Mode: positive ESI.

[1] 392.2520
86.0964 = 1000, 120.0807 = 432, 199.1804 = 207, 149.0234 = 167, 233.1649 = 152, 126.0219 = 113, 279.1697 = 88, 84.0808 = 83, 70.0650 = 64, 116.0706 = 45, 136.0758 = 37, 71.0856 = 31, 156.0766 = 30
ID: [M+H]+ of C21H33N3O4; a weak lead is Leu-Phe-Ile, CCC(C)C(NC(=O)C(Cc1ccccc1)NC(=O)C(N)CC(C)C)C(=O)O or something close to it. Confidence 0.53. Elutes at 3.8 min.
Peaks:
279.1697 = C15H23N2O3+ (loss of C6H11NO)
233.1649 = C14H21N2O+ (loss of C7H13NO3)
199.1804 = C11H23N2O+ (loss of C10H11NO3)
149.0234 = C8H5O3+
120.0807 = C8H10N+
116.0706 = C5H10NO2+
86.0964 = C5H12N+
84.0808 = C5H10N+
70.0650 = C4H8N+
Candidates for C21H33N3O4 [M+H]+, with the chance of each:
Ile-Phe-Ile, CCC(C)C(N)C(=O)NC(Cc1ccccc1)C(=O)NC(C(=O)O)C(C)CC, p=9%
Leu-Phe-Ile, CCC(C)C(NC(=O)C(Cc1ccccc1)NC(=O)C(N)CC(C)C)C(=O)O, p=7%
Leu-Phe-Leu, CC(C)CC(N)C(=O)NC(Cc1ccccc1)C(=O)NC(CC(C)C)C(=O)O, p=5%
Ile-Phe-Leu, CCC(C)C(N)C(=O)NC(Cc1ccccc1)C(=O)NC(CC(C)C)C(=O)O, p=3%
not listed, p=76%

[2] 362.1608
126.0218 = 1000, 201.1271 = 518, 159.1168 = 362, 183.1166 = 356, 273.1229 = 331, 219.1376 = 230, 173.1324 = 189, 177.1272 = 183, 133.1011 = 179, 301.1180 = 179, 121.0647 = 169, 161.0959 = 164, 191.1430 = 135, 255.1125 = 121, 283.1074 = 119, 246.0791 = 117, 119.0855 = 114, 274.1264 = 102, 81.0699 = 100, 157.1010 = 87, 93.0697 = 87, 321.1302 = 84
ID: Best ion formula, uncertain: C14H29NNaO6S+. Another ion of the same compound would help confirm this. Confidence 0.51. Elutes at 3.8 min.
Peaks:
191.1430 = C13H19O+ (loss of CH10NNaO5S)
183.1166 = C14H15+ (loss of H14NNaO6S)
177.1272 = C12H17O+ (loss of C2H12NNaO5S)
173.1324 = C13H17+ (loss of CH12NNaO6S)
161.0959 = C11H13O+
159.1168 = C12H15+
157.1010 = C12H13+
133.1011 = C10H13+
126.0218 = C2H8NO3S+
121.0647 = C8H9O+
119.0855 = C9H11+
93.0697 = C7H9+
81.0699 = C6H9+

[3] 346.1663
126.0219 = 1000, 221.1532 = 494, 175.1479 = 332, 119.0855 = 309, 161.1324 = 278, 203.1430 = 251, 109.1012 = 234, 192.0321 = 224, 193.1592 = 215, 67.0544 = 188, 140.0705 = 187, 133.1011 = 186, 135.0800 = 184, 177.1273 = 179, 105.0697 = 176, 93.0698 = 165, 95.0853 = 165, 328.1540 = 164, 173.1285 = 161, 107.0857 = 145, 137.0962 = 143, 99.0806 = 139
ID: Tentatively the lipid FA 14:3;O amide of taurine (C16H27NO5S, [M+H]+). Confidence 0.56. Elutes at 3.8 min.
Peaks:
221.1532 = C14H21O2+ (loss of C2H7NO3S)
203.1430 = C14H19O+ (loss of C2H9NO4S)
193.1592 = C13H21O+ (loss of C3H7NO4S)
192.0321 = C6H10NO4S+ (loss of C10H18O)
177.1273 = C12H17O+ (loss of C4H11NO4S)
175.1479 = C13H19+ (loss of C3H9NO5S)
161.1324 = C12H17+ (loss of C4H11NO5S)
140.0705 = C7H10NO2+
137.0962 = C9H13O+
135.0800 = C9H11O+
133.1011 = C10H13+
126.0219 = C2H8NO3S+
119.0855 = C9H11+
109.1012 = C8H13+
107.0857 = C8H11+
105.0697 = C8H9+
99.0806 = C6H11O+
95.0853 = C7H11+
93.0698 = C7H9+
67.0544 = C5H7+

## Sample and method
Organism or sample type: Nasua nasua
Acquired on: Q Exactive
Extract: 50% methanol
Material: feces
Method: LC-MS/MS, Q Exactive, DDA
Data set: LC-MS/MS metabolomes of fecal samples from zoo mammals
Keywords: Feces
